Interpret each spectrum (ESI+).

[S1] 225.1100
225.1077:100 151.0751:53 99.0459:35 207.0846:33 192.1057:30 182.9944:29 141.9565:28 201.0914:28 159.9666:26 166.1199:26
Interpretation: Ion formula probably C10H18NaO4+. The call may need more than this one scan. Much of the strong signal is not assigned to this ion. tR 122 s.

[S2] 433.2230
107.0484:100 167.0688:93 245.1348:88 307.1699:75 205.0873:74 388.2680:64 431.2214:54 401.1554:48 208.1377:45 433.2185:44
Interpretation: Ion formula probably C24H33O7+. A better scan would help confirm this. Much of the strong signal is not assigned to this ion. tR 226 s.

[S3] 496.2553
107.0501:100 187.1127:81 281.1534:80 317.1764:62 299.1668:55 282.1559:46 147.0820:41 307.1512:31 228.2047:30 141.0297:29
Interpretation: Ion formula probably C25H38NO9+. tR 196 s.

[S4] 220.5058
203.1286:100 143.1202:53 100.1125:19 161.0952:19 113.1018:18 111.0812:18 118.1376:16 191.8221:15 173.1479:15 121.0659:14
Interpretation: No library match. No confident formula. tR 240 s.

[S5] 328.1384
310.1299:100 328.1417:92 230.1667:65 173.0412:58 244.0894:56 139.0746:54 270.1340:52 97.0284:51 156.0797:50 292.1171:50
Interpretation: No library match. No confident formula. Neutral losses: 2 H2O to 292.1171. tR 48 s.

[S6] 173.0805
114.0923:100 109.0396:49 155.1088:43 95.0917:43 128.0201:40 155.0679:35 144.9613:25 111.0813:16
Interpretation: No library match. No confident formula. Low-mass fragments fit 111.0813 C7H11O+. tR 85 s.

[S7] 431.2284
155.0705:100[C8H11O3+] 413.2139:73[C21H33O8+ (H2O lost)] 173.0798:58[C8H13O4+] 227.1296:54[C12H19O4+] 217.1035:52 153.0920:45[C9H13O2+] 245.1404:44 243.1229:37[C12H19O5+ (C9H16O4 lost)] 123.0806:32[C8H11O+] 125.0954:32[C8H13O+]
Interpretation: Ion formula probably C21H35O9+. The call may need more than this one scan. tR 251 s.

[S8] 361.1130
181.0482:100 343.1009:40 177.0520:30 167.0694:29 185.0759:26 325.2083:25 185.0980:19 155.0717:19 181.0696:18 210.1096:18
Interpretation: Ion formula probably C15H21O10+. The call may need more than this one scan. Much of the strong signal is not assigned to this ion. tR 131 s.

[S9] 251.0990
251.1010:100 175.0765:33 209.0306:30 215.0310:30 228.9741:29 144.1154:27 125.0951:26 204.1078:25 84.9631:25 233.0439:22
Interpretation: Ion formula probably C10H16N2NaO4+. Another ion of the same compound would help confirm this. tR 89 s.

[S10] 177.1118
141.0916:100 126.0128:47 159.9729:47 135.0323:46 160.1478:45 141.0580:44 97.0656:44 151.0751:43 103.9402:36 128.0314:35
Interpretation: Ion formula probably C8H17O4+. Much of the strong signal is not assigned to this ion. tR 74 s.

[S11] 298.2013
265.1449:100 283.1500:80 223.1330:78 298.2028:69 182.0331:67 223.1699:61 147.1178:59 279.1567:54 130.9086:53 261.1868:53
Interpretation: Ion formula probably C16H28NO4+. Much of the strong signal is not assigned to this ion. tR 206 s.

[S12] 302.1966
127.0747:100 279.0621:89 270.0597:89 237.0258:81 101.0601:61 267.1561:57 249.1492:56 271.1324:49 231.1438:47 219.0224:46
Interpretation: Ion formula probably C15H28NO5+. Much of the strong signal is not assigned to this ion. tR 178 s.

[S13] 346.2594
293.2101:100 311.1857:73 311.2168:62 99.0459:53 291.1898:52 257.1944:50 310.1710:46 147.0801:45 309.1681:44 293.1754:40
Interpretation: Ion formula probably C18H36NO5+. The call may need more than this one scan. Much of the strong signal is not assigned to this ion. tR 209 s.

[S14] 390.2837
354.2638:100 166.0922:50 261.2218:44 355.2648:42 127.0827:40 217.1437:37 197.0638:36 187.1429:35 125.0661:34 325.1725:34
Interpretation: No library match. No confident formula. Neutral losses: 2 H2O to 354.2638. tR 238 s.

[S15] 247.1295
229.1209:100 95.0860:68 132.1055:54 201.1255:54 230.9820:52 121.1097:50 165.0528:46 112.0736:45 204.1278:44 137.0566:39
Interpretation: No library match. No confident formula. Low-mass fragments fit 95.0860 C7H11+. tR 51 s.

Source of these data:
Organism or sample type: Homo sapiens
Acquired on: maXis
Run details: material: skin swab, Face; treatment: personal products resumed; method: C18 positive ESI, maXis Q-TOF; time: week 9; clinical group: healthy
Dataset: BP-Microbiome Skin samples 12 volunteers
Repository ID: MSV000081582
